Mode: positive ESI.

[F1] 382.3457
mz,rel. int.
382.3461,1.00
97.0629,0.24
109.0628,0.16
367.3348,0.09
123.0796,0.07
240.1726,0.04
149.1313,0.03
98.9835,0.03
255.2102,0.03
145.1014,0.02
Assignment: By mass alone: 149.1313 C11H17+, 123.0796 C8H11O+. No formula scored well. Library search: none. It comes off at 772 s.

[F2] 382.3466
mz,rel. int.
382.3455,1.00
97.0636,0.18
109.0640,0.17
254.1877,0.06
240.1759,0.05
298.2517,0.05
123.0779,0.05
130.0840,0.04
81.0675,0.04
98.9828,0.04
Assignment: By mass alone: 109.0640 C7H9O+. No formula scored well. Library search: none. It comes off at 770 s.

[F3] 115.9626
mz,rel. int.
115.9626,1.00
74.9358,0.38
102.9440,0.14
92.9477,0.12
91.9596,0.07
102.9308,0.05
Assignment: Likely inorganic or metal-containing ion. A better scan would help confirm this. Confidence 0.78. It comes off at 788 s.

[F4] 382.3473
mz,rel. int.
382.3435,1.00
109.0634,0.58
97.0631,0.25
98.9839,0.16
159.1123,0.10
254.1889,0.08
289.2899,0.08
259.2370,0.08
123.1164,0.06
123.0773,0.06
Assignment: By mass alone: 123.1164 C9H15+. No formula scored well. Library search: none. It comes off at 774 s.

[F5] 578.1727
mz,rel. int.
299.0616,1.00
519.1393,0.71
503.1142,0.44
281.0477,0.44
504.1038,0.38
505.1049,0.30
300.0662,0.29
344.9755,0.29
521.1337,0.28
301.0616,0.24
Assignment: No formula scored well. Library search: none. It comes off at 786 s.

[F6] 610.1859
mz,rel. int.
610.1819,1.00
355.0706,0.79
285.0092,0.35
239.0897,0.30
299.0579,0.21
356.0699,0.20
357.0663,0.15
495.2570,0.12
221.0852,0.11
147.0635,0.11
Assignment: Likely siloxane background ion. Confidence 0.95. It comes off at 789 s.

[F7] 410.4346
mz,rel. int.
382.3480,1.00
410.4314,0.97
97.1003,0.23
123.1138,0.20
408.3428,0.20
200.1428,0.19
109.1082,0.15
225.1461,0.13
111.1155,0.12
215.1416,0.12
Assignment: By mass alone: 111.1155 C8H15+, 97.1003 C7H13+. No formula scored well. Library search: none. It comes off at 774 s.

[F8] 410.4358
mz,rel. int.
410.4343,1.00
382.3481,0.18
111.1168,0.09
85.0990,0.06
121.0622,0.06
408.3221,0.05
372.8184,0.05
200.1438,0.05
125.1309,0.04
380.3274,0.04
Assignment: By mass alone: 125.1309 C9H17+. No formula scored well. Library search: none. It comes off at 776 s.

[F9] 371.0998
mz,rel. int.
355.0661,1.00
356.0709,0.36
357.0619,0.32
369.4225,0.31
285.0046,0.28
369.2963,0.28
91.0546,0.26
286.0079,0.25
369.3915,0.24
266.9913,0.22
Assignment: Likely siloxane background ion. A better scan would help confirm this. Confidence 0.93. It comes off at 762 s.

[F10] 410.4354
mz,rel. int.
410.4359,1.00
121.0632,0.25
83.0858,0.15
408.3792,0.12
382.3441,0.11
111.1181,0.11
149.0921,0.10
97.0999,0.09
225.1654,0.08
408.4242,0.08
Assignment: By mass alone: 97.0999 C7H13+. No formula scored well. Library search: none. It comes off at 777 s.

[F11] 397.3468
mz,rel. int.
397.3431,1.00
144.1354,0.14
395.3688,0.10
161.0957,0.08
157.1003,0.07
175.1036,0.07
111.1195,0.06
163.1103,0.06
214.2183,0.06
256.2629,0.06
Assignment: By mass alone: 157.1003 C12H13+. No formula scored well. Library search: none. It comes off at 774 s.

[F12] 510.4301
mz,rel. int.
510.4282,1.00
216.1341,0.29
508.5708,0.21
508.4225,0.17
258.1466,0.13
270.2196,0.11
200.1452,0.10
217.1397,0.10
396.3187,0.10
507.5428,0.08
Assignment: No formula scored well. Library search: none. It comes off at 779 s.

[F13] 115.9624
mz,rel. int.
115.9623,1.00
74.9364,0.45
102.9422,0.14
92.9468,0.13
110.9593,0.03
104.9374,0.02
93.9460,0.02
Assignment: Likely inorganic or metal-containing ion. A better scan would help confirm this. Confidence 0.64. It comes off at 791 s.

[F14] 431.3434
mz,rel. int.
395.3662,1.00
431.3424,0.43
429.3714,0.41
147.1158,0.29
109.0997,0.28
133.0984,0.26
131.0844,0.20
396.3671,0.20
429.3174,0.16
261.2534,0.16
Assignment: By mass alone: 147.1158 C11H15+, 131.0844 C10H11+, 109.0997 C8H13+. No formula scored well. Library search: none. It comes off at 761 s.

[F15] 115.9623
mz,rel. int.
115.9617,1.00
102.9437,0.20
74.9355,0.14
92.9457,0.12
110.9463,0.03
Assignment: Likely inorganic or metal-containing ion. A better scan would help confirm this. Confidence 0.77. It comes off at 789 s.

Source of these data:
Species named by the depositors: Sediment community
Mass spectrometer: maXis
Extract: ethyl acetate
Material: sediment extract
Method: maXis
Title: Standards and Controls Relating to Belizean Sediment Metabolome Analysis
